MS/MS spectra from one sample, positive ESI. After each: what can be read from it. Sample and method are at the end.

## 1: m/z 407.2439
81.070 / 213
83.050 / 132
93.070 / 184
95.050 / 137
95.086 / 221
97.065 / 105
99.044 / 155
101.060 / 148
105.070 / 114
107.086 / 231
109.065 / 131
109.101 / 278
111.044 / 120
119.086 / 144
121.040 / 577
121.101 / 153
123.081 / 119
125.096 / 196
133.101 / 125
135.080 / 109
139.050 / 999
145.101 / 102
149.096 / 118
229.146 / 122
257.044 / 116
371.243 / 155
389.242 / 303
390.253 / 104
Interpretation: By mass alone: 149.096 C10H13O+, 145.101 C11H13+, 139.050 C6H7N2O2+, 133.101 C10H13+, 119.086 C9H11+, 111.044 C6H7O2+, 109.101 C8H13+, 109.065 C7H9O+, 107.086 C8H11+, 105.070 C8H9+, 101.060 C5H9O2+, 99.044 C5H7O2+, 97.065 C6H9O+, 95.086 C7H11+, 95.050 C6H7O+, 93.070 C7H9+, 83.050 C5H7O+, 81.070 C6H9+. Observed at 249 s.

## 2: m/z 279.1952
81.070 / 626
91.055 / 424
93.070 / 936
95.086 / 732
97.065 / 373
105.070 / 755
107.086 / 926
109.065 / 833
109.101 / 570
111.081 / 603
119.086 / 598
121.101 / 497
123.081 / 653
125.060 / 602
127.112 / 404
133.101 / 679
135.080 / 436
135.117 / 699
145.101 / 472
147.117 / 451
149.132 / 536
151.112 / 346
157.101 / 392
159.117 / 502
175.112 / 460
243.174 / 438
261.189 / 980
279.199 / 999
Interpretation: Mass differences fit 2 H2O to 243.174. By mass alone: 159.117 C12H15+, 149.132 C11H17+, 147.117 C11H15+, 145.101 C11H13+, 135.117 C10H15+, 133.101 C10H13+, 127.112 C8H15O+, 125.060 C7H9O2+, 119.086 C9H11+, 111.081 C7H11O+, 109.101 C8H13+, 109.065 C7H9O+, 107.086 C8H11+, 105.070 C8H9+, 97.065 C6H9O+, 95.086 C7H11+, 93.070 C7H9+, 91.055 C7H7+, 81.070 C6H9+. Possible markers: 91.055 (benzyl or tropylium). Observed at 224 s.

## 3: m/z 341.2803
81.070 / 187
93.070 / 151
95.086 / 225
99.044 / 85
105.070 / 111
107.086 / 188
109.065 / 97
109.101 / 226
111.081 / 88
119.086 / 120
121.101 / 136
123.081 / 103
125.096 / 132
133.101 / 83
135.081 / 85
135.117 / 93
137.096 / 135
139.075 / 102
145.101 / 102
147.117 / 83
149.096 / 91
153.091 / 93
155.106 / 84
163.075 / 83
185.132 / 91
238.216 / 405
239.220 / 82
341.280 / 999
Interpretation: Tentative formulas, best first: C19H37N2O3+ 0.64. The first would be C19H36N2O3 as [M+H]+. If C19H37N2O3+: peaks explained: 238.216 C15H28NO+, 185.132 C14H17+, 163.075 C10H11O2+, 155.106 C9H15O2+, 153.091 C9H13O2+, 149.096 C10H13O+, 147.117 C11H15+, 145.101 C11H13+, 139.075 C8H11O2+, 137.096 C9H13O+, 135.117 C10H15+, 133.101 C10H13+, 119.086 C9H11+, 111.081 C7H11O+, 109.101 C8H13+, 109.065 C7H9O+, 107.086 C8H11+, 105.070 C8H9+, 99.044 C5H7O2+, 95.086 C7H11+, 93.070 C7H9+, 81.070 C6H9+. Observed at 252 s.

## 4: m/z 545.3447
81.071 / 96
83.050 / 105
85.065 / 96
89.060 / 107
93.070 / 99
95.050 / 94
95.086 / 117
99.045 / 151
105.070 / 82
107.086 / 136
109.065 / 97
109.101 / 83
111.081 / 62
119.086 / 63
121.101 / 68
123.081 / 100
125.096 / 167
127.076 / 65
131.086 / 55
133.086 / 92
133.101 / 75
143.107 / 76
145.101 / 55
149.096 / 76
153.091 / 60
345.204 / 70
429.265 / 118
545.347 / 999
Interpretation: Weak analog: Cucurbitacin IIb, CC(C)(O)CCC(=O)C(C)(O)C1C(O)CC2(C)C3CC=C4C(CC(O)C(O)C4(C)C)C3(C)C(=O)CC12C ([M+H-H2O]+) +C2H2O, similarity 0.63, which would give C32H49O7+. Tentative formulas, best first: C30H50NaO7+ 0.26; C32H49O7+ 0.14. By mass alone: 149.096 C10H13O+, 145.101 C11H13+, 143.107 C8H15O2+, 133.101 C10H13+, 133.086 C6H13O3+, 131.086 C10H11+, 127.076 C7H11O2+, 119.086 C9H11+, 111.081 C7H11O+, 109.101 C8H13+, 109.065 C7H9O+, 107.086 C8H11+, 105.070 C8H9+, 99.045 C5H7O2+, 95.086 C7H11+, 95.050 C6H7O+, 93.070 C7H9+, 89.060 C4H9O2+, 85.065 C5H9O+, 83.050 C5H7O+, 81.071 C6H9+. Possible markers: 133.086 (polyethylene glycol unit), 89.060 (polyethylene glycol unit). Observed at 249 s.

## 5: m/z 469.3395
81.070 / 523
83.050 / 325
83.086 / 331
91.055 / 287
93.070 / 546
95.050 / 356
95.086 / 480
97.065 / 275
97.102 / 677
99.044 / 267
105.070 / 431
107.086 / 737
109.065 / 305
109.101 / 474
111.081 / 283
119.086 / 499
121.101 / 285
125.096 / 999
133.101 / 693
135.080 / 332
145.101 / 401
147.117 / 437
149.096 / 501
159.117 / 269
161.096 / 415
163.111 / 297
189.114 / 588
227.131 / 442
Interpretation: By mass alone: 159.117 C12H15+, 147.117 C11H15+, 145.101 C11H13+, 133.101 C10H13+, 119.086 C9H11+, 111.081 C7H11O+, 109.101 C8H13+, 109.065 C7H9O+, 107.086 C8H11+, 105.070 C8H9+, 99.044 C5H7O2+, 97.102 C7H13+, 97.065 C6H9O+, 95.086 C7H11+, 95.050 C6H7O+, 93.070 C7H9+, 91.055 C7H7+, 83.086 C6H11+, 83.050 C5H7O+, 81.070 C6H9+. Possible markers: 91.055 (benzyl or tropylium). Observed at 251 s.

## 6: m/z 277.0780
79.055 / 43 "C6H7+"
81.070 / 74
91.055 / 112 "C7H7+"
93.070 / 97 "C7H9+"
95.086 / 74
105.070 / 118 "C8H9+"
107.086 / 95
109.065 / 48
109.101 / 51
111.081 / 46
117.070 / 82 "C9H9+"
119.086 / 52
121.101 / 77
133.101 / 70
135.117 / 68
145.101 / 46
147.117 / 51
149.096 / 47
149.132 / 43
165.070 / 999 "C13H9+"
166.073 / 129
199.031 / 119 "C13H8Cl+"
233.132 / 115
241.101 / 223 "C19H13+"
242.108 / 250 "C19H14+•"
243.113 / 46
259.169 / 55
277.078 / 676 "precursor"
Interpretation: [M+H-H2O]+ of C19H15ClO; best candidate, uncertain: (2-Chlorophenyl)diphenylmethanol, OC(c1ccccc1)(c1ccccc1)c1ccccc1Cl. Observed at 243 s.
Structure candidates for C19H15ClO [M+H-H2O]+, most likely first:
  (2-Chlorophenyl)diphenylmethanol, OC(c1ccccc1)(c1ccccc1)c1ccccc1Cl: 0.66
  (4-chlorophenyl)-diphenylmethanol, OC(c1ccccc1)(c1ccccc1)c1ccc(Cl)cc1: 0.03
  none of these: 0.31

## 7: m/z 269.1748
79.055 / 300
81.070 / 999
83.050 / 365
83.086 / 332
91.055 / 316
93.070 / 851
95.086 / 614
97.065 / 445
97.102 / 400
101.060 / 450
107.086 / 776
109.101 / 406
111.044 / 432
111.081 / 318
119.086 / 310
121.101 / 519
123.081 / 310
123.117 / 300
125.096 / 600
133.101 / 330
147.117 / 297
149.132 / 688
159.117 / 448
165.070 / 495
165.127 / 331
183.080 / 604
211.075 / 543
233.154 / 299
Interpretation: Mass differences fit 2 H2O to 233.154, C6H10O4 to 123.117. By mass alone: 149.132 C11H17+, 147.117 C11H15+, 133.101 C10H13+, 123.117 C9H15+, 119.086 C9H11+, 111.081 C7H11O+, 111.044 C6H7O2+, 109.101 C8H13+, 107.086 C8H11+, 101.060 C5H9O2+, 97.102 C7H13+, 97.065 C6H9O+, 95.086 C7H11+, 93.070 C7H9+, 91.055 C7H7+, 83.086 C6H11+, 83.050 C5H7O+, 81.070 C6H9+, 79.055 C6H7+. Possible markers: 91.055 (benzyl or tropylium). Observed at 219 s.

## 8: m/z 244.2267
79.055 / 42 "C6H7+"
81.070 / 94 "C6H9+"
83.086 / 72 "C6H11+"
93.070 / 87 "C7H9+"
95.086 / 97 "C7H11+"
97.102 / 181 "C7H13+"
99.044 / 66 "C5H7O2+"
104.071 / 225 "C4H10NO2+"
105.071 / 49
107.086 / 137 "C8H11+"
109.101 / 73 "C8H13+"
119.086 / 54 "C9H11+"
121.101 / 60
125.096 / 208
133.101 / 60 "C10H13+"
135.080 / 38
145.101 / 51
147.117 / 44
157.101 / 52
159.117 / 64
167.143 / 48 "C11H19O+"
171.119 / 48
185.135 / 58
185.156 / 66
189.112 / 159
226.181 / 61
227.180 / 77
244.227 / 999 "precursor"
Interpretation: Ion formula probably C14H30NO2+. Observed at 233 s.

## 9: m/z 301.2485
81.070 / 70 "C6H9+"
84.081 / 999 "C5H10N+"
85.085 / 60
93.070 / 51 "C7H9+"
95.049 / 47 "C6H7O+"
95.086 / 76 "C7H11+"
99.044 / 78 "C5H7O2+"
105.070 / 47 "C8H9+"
107.086 / 47 "C8H11+"
109.065 / 48 "C7H9O+"
109.101 / 43 "C8H13+"
123.117 / 49 "C9H15+"
130.086 / 138 "C6H12NO2+"
133.101 / 41 "C10H13+"
137.060 / 400 "C8H9O2+"
147.113 / 87 "C6H15N2O2+"
181.064 / 48
238.216 / 221 "C15H28NO+"
239.220 / 49
241.085 / 52
261.109 / 77
301.248 / 219 "precursor"
Interpretation: [M+H]+ of C16H32N2O3; best candidate, uncertain: Lys-C10:0, CCCCCCCCCC(=O)NC(CCCCN)C(=O)O. Observed at 221 s.
Structure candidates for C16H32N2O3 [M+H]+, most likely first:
  Lys-C10:0, CCCCCCCCCC(=O)NC(CCCCN)C(=O)O: 0.52
  C10:0 N-Acyl Lysine, CCCCCCCCCC(=O)NCCCCC(N)C(=O)O: 0.13
  none of these: 0.35

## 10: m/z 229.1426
81.070 / 112 "C6H9+"
83.086 / 79 "C6H11+"
85.065 / 49 "C5H9O+"
91.055 / 54 "C7H7+"
93.070 / 63 "C7H9+"
95.050 / 44 "C6H7O+"
95.086 / 114 "C7H11+"
105.070 / 50 "C8H9+"
107.086 / 50 "C8H11+"
109.101 / 999 "C8H13+"
110.105 / 106
111.081 / 70 "C7H11O+"
119.086 / 124 "C9H11+"
131.086 / 42 "C10H11+"
137.096 / 75 "C9H13O+"
145.101 / 40 "C11H13+"
155.107 / 120 "C9H15O2+"
171.117 / 58
173.117 / 300 "C9H17O3+"
174.121 / 44
229.142 / 452 "precursor"
Interpretation: Ion C12H21O4+, likely [M+H]+ of C12H20O4; structure open. Observed at 219 s.

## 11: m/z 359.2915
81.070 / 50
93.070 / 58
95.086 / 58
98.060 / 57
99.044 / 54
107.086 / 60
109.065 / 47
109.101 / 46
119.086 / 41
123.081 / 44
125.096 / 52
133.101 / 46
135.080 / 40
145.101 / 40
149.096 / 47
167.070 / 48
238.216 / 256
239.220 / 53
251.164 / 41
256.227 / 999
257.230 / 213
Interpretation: Tentative formulas, best first: C19H39N2O4+ 0.08. By mass alone: 107.086 C8H11+, 99.044 C5H7O2+, 98.060 C5H8NO+, 95.086 C7H11+, 93.070 C7H9+, 81.070 C6H9+. Observed at 230 s.

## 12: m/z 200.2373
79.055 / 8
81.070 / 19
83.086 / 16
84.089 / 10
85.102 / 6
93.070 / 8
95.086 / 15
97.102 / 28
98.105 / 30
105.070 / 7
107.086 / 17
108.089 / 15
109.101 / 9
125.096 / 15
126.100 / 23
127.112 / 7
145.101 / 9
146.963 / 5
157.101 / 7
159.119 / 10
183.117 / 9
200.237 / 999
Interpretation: Not annotated. Observed at 243 s.

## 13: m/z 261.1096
81.070 / 54 "C6H9+"
93.070 / 51 "C7H9+"
95.050 / 31 "C6H7O+"
95.086 / 46 "C7H11+"
105.070 / 57 "C8H9+"
107.086 / 56 "C8H11+"
109.065 / 47 "C7H9O+"
109.101 / 41 "C8H13+"
111.081 / 45 "C7H11O+"
119.086 / 63 "C9H11+"
121.065 / 24 "C8H9O+"
121.101 / 29
131.085 / 32 "C10H11+"
133.101 / 57 "C10H13+"
135.080 / 36
135.117 / 24 "C10H15+"
145.101 / 50 "C11H13+"
147.117 / 81 "C11H15+"
149.096 / 34 "C10H13O+"
157.101 / 44 "C12H13+"
159.117 / 62 "C12H15+"
173.132 / 23
175.112 / 26 "C12H15O+"
183.117 / 32
185.133 / 24
201.130 / 23
243.174 / 29
261.109 / 999 "precursor"
Interpretation: Ion C13H18NaO4+, likely [M+Na]+ of C13H18O4; structure open. Observed at 217 s.

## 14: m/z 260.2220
81.070 / 55 "C6H9+"
88.076 / 540 "C4H10NO+"
95.086 / 50 "C7H11+"
106.087 / 999 "C4H12NO2+ (*N(CCO)CCO)"
135.080 / 47
199.169 / 244 "C12H23O2+"
260.222 / 156 "precursor"
Interpretation: [M+H]+ of C14H29NO3, probably N,N-bis(2-hydroxyethyl)decanamide, CCCCCCCCCC(=O)N(CCO)CCO. Likely class: Fatty Acyls. Observed at 250 s.
Structure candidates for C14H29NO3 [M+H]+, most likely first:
  N,N-bis(2-hydroxyethyl)decanamide, CCCCCCCCCC(=O)N(CCO)CCO: 0.72
  none of these: 0.28

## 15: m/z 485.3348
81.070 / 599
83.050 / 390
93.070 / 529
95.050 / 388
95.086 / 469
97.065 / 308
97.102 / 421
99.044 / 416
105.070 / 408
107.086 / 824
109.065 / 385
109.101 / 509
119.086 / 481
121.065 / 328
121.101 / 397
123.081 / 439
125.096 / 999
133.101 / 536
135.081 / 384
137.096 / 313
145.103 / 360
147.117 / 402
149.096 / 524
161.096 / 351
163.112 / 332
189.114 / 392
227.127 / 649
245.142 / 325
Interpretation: Tentative formulas, best first: C22H50N2O7P+ 0.10; C29H45N2O4+ 0.10. By mass alone: 149.096 C10H13O+, 147.117 C11H15+, 133.101 C10H13+, 121.065 C8H9O+, 119.086 C9H11+, 109.101 C8H13+, 109.065 C7H9O+, 107.086 C8H11+, 105.070 C8H9+, 99.044 C5H7O2+, 97.102 C7H13+, 97.065 C6H9O+, 95.086 C7H11+, 95.050 C6H7O+, 93.070 C7H9+, 83.050 C5H7O+, 81.070 C6H9+. Observed at 251 s.

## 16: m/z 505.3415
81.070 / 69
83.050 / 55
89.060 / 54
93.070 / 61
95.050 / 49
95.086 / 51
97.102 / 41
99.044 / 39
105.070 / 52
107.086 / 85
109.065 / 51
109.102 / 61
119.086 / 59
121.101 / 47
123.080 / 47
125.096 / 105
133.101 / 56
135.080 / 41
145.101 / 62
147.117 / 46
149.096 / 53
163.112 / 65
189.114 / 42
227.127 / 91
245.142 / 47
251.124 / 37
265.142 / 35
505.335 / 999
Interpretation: By mass alone: 149.096 C10H13O+, 147.117 C11H15+, 145.101 C11H13+, 133.101 C10H13+, 119.086 C9H11+, 109.102 C8H13+, 109.065 C7H9O+, 107.086 C8H11+, 105.070 C8H9+, 99.044 C5H7O2+, 97.102 C7H13+, 95.086 C7H11+, 95.050 C6H7O+, 93.070 C7H9+, 89.060 C4H9O2+, 83.050 C5H7O+, 81.070 C6H9+. Possible markers: 89.060 (polyethylene glycol unit). Observed at 232 s.

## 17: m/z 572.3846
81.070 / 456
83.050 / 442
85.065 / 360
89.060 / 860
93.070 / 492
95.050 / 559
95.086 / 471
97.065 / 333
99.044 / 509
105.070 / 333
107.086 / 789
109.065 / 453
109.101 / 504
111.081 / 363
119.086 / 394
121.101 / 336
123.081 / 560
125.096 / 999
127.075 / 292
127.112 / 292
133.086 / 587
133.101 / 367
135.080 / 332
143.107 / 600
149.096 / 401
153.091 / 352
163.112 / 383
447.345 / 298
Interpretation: By mass alone: 163.112 C11H15O+, 133.101 C10H13+, 133.086 C6H13O3+, 127.112 C8H15O+, 127.075 C7H11O2+, 119.086 C9H11+, 111.081 C7H11O+, 109.101 C8H13+, 109.065 C7H9O+, 107.086 C8H11+, 105.070 C8H9+, 99.044 C5H7O2+, 97.065 C6H9O+, 95.086 C7H11+, 95.050 C6H7O+, 93.070 C7H9+, 89.060 C4H9O2+, 85.065 C5H9O+, 83.050 C5H7O+, 81.070 C6H9+. Possible markers: 133.086 (polyethylene glycol unit), 89.060 (polyethylene glycol unit). Observed at 247 s.

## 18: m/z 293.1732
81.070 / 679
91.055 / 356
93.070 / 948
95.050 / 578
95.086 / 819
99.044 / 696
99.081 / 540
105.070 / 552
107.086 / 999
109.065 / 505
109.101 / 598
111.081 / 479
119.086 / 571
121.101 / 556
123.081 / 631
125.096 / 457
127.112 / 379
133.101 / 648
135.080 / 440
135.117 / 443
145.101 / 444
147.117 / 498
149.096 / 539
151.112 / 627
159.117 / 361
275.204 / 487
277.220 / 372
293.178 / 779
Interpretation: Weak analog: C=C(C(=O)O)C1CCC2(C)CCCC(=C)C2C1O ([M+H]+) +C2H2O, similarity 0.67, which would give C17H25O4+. Tentative formulas, best first: C17H25O4+ 0.40. Mass differences fit C6H10O4 to 147.117. By mass alone: 159.117 C12H15+, 149.096 C10H13O+, 147.117 C11H15+, 145.101 C11H13+, 135.117 C10H15+, 133.101 C10H13+, 127.112 C8H15O+, 119.086 C9H11+, 111.081 C7H11O+, 109.101 C8H13+, 109.065 C7H9O+, 107.086 C8H11+, 105.070 C8H9+, 99.081 C6H11O+, 99.044 C5H7O2+, 95.086 C7H11+, 95.050 C6H7O+, 93.070 C7H9+, 91.055 C7H7+, 81.070 C6H9+. Possible markers: 91.055 (benzyl or tropylium). Observed at 241 s.

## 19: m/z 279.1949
81.070 / 420 "C6H9+"
91.055 / 175 "C7H7+"
93.070 / 281 "C7H9+"
95.086 / 451 "C7H11+"
105.070 / 246 "C8H9+"
107.049 / 474 "C7H7O+"
107.086 / 242 "C8H11+"
109.065 / 211 "C7H9O+"
109.101 / 317 "C8H13+"
111.044 / 384 "C6H7O2+"
111.081 / 195 "C7H11O+"
117.070 / 288 "C9H9+"
119.086 / 183 "C9H11+"
121.101 / 165
123.044 / 164 "C7H7O2+"
123.081 / 160
133.065 / 551 "C9H9O+"
133.101 / 215 "C10H13+"
135.117 / 171 "C10H15+"
147.080 / 192 "C10H11O+"
159.117 / 157 "C12H15+"
187.112 / 186
197.059 / 169
211.075 / 999
213.091 / 154
225.091 / 297
239.106 / 169
261.189 / 243
Interpretation: Composition C17H27O3+; not identified further. Observed at 256 s.
Structure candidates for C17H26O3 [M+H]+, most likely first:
  Panaxytriol, C=CC(O)C#CC#CCC(O)C(O)CCCCCCC: 0.06
  11-(4-hydroxyphenyl)undecanoic acid, O=C(O)CCCCCCCCCCc1ccc(O)cc1: 0.05
  none of these: 0.89

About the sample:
Source given for the study: environmental samples
Mass spectrometer: Q-Exactive
Preparation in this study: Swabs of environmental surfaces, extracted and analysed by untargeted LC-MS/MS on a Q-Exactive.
Material: environmental swab
Setting: human habitat
Title: MS Human Habitat Group 2
Keywords: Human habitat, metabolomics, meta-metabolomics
